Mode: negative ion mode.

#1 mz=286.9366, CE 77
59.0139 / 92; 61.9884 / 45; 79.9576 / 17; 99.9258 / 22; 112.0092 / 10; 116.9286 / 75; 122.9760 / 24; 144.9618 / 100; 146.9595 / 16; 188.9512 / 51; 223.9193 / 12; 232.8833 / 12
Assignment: Likely inorganic or metal-containing ion. Confidence 0.80. Eluted at 1.6 min.

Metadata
Source: Mus musculus
MS platform: Thermo orbitrap exploris 240
Preparation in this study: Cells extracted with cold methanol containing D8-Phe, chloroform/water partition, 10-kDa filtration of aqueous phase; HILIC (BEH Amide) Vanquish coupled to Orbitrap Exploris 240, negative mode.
Run details: time: 6 h; treatment: 13C-labelled BCAA (Leu, Ile, Val) tracer; genotype: MBC knockout; material: differentiated brown adipocytes; Cell
Title: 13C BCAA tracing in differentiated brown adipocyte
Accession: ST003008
